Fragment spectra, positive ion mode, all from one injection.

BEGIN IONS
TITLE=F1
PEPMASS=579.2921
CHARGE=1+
95.0855 156 C7H11+
97.1011 95 C7H13+
99.0577 21
101.0151 27
104.0760 24
109.1012 142 C8H13+
111.1162 27
113.0494 22
121.1009 55 C9H13+
135.1170 31
159.0017 23
184.1850 21
224.8201 23
301.1411 999 C16H22NaO4+
304.9460 25
329.8660 26
357.1501 44
520.5214 25
END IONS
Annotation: Best ion formula, uncertain: C32H44NaO8+. Observed at 1909 s.

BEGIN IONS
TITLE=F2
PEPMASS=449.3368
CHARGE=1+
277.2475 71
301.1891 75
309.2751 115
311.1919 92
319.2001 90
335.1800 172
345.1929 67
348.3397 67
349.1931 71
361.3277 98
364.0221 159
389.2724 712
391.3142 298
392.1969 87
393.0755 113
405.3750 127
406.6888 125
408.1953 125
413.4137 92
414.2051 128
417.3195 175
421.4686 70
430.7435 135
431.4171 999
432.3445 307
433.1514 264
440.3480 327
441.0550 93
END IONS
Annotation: Best ion formula, uncertain: C26H45N2O4+. A better scan would help confirm this. Some main peaks are unassigned, so the spectrum may be mixed. Observed at 1925 s.

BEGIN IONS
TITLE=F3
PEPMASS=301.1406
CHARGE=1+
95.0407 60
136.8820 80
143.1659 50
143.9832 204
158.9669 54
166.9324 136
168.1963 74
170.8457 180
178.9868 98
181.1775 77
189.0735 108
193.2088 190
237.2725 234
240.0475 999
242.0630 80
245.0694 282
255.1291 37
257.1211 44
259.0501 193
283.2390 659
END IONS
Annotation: Best ion formula, uncertain: C16H22NaO4+. A better scan would help confirm this. Some main peaks are unassigned, so the spectrum may be mixed. Observed at 1927 s.

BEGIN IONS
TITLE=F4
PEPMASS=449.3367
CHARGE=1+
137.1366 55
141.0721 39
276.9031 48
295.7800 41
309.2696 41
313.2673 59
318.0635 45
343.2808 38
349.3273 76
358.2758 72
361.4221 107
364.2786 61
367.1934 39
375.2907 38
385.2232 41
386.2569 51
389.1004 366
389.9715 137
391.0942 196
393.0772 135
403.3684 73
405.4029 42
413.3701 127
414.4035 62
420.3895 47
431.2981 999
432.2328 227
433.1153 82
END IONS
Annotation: Best ion formula, uncertain: C26H45N2O4+. A better scan would help confirm this. Some main peaks are unassigned, so the spectrum may be mixed. Observed at 1946 s.

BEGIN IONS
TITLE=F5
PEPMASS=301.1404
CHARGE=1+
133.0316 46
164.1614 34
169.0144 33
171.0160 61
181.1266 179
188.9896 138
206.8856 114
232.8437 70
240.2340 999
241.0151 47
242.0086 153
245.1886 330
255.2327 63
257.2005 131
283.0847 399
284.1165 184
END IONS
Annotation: Best ion formula, uncertain: C16H22NaO4+. A better scan would help confirm this. Some main peaks are unassigned, so the spectrum may be mixed. Observed at 1948 s.

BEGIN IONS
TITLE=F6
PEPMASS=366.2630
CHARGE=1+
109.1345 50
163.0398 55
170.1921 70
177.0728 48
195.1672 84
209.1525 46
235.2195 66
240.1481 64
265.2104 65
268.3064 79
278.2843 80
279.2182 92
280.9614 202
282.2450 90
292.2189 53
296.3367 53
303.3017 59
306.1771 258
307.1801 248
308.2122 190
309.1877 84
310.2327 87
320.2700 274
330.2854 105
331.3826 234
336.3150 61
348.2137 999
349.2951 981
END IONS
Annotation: Best ion formula, uncertain: C21H36NO4+. Some main peaks are unassigned, so the spectrum may be mixed. Observed at 1950 s.

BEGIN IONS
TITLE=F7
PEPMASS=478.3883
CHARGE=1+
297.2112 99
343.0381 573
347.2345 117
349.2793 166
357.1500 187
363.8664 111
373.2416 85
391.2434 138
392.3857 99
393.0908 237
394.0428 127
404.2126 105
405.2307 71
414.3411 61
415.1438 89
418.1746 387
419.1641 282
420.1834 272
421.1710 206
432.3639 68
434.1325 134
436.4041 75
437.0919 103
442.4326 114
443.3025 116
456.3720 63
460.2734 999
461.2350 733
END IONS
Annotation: Best ion formula, uncertain: C29H52NO4+. A better scan would help confirm this. Some main peaks are unassigned, so the spectrum may be mixed. Observed at 1960 s.

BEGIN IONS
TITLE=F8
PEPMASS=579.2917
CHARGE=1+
95.0854 122 C7H11+
97.1010 32
108.0048 23
109.1012 71 C8H13+
111.1168 30
115.9613 19
121.1010 34
137.1329 35
179.9589 22
234.7417 20
301.1412 999 C16H22NaO4+
357.1456 55 C22H22NaO3+
363.9348 26
385.1778 34
394.1490 22
403.2096 24
463.4759 26
562.6575 24
574.3807 19
579.2953 37 precursor
END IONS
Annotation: Best ion formula, uncertain: C32H44NaO8+. Observed at 1963 s.

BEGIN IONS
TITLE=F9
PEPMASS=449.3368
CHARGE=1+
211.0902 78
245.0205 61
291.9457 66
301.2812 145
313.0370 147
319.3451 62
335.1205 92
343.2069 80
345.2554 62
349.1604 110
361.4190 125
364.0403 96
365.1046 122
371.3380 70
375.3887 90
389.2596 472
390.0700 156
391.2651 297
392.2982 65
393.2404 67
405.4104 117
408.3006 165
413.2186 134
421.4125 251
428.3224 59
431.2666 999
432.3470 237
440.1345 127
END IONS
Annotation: Best ion formula, uncertain: C26H45N2O4+. A better scan would help confirm this. Some main peaks are unassigned, so the spectrum may be mixed. Observed at 1979 s.

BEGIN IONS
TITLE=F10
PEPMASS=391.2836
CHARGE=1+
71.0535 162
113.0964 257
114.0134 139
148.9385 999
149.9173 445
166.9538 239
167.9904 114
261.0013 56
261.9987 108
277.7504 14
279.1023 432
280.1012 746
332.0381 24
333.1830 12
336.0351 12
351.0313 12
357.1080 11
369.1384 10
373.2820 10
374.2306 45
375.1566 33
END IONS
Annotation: Ion formula C24H39O4+; adduct and structure open. A better scan would help confirm this. Some main peaks are unassigned, so the spectrum may be mixed. Observed at 1979 s.

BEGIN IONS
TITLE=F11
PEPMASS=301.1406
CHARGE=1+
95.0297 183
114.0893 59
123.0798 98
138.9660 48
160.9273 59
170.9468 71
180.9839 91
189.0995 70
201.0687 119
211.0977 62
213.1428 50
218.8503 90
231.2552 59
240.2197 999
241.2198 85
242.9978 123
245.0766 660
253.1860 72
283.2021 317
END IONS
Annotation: Best ion formula, uncertain: C16H22NaO4+. A better scan would help confirm this. Some main peaks are unassigned, so the spectrum may be mixed. Observed at 1981 s.

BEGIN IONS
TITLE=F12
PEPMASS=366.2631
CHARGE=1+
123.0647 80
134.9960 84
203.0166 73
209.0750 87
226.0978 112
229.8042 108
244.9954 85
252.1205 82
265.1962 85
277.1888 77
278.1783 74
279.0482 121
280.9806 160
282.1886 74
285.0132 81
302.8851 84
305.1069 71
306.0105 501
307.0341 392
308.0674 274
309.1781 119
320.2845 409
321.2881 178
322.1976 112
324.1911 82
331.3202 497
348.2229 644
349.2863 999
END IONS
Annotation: Best ion formula, uncertain: C21H36NO4+. Some main peaks are unassigned, so the spectrum may be mixed. Observed at 1982 s.

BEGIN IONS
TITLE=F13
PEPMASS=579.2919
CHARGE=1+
95.0854 83 C7H11+
97.1012 40 C7H13+
109.1012 105 C8H13+
123.1174 49 C9H15+
133.0858 26
135.1168 32
137.1326 30
149.1347 22
159.0044 21
171.9891 21
197.0844 24
199.1529 21
239.2366 26
278.2931 22
290.0060 21
301.1413 999 C16H22NaO4+
312.2935 24
357.1496 54
358.1506 48
365.7248 25
374.0876 21
375.3113 28
443.0384 20
515.2897 21
554.7548 23
554.8182 22
END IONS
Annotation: Best ion formula, uncertain: C32H44NaO8+. Observed at 1984 s.

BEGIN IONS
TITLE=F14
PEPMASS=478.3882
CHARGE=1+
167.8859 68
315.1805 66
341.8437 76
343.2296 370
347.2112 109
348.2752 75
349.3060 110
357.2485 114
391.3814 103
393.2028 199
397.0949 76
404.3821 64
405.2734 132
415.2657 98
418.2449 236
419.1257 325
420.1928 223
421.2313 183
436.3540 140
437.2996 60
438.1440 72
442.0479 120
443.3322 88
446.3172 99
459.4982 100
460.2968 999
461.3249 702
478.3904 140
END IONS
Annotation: Best ion formula, uncertain: C29H52NO4+. A better scan would help confirm this. Some main peaks are unassigned, so the spectrum may be mixed. Observed at 1992 s.

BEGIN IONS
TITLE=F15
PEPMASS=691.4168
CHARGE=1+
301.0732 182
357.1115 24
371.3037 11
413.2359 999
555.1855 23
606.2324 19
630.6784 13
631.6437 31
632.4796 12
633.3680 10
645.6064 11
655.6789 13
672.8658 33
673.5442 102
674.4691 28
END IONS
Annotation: Best ion formula, uncertain: C40H60NaO8+. A better scan would help confirm this. Observed at 1994 s.

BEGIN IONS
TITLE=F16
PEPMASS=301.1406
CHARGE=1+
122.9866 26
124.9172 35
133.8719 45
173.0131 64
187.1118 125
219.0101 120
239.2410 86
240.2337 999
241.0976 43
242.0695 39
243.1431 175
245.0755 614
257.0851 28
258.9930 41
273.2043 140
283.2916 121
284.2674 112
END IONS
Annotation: Best ion formula, uncertain: C16H22NaO4+. A better scan would help confirm this. Some main peaks are unassigned, so the spectrum may be mixed. Observed at 2007 s.

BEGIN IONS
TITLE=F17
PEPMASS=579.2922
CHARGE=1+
95.0853 159 C7H11+
97.1011 36
109.1012 77 C8H13+
111.1174 32
123.1167 37
133.0869 27
135.1165 29
138.1021 22
145.9789 21
161.1318 22
175.8689 21
180.1662 23
271.1164 25
283.1221 21
301.1411 999 C16H22NaO4+
312.0364 22
357.1471 57 C22H22NaO3+
358.1534 35
359.2903 20
371.1597 19
414.4671 21
465.5363 23
END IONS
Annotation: Best ion formula, uncertain: C32H44NaO8+. Observed at 2007 s.

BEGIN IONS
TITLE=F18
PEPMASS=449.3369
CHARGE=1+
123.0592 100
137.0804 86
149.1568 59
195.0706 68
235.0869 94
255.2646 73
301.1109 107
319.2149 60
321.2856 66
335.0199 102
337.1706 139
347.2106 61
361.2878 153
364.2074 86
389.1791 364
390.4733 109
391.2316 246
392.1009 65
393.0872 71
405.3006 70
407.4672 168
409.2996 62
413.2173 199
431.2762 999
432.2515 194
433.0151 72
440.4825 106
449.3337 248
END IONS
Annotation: Best ion formula, uncertain: C26H45N2O4+. A better scan would help confirm this. Some main peaks are unassigned, so the spectrum may be mixed. Observed at 2011 s.

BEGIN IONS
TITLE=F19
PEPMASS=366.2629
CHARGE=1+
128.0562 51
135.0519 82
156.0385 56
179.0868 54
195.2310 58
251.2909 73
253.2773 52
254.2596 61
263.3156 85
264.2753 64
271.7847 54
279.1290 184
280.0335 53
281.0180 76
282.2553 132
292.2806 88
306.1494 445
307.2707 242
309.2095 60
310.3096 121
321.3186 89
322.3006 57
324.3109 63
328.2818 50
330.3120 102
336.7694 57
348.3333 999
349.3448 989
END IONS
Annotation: Best ion formula, uncertain: C21H36NO4+. A better scan would help confirm this. Some main peaks are unassigned, so the spectrum may be mixed. Observed at 2015 s.

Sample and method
Source: Homo sapiens
Mass spectrometer: LTQ Velos ETD
Run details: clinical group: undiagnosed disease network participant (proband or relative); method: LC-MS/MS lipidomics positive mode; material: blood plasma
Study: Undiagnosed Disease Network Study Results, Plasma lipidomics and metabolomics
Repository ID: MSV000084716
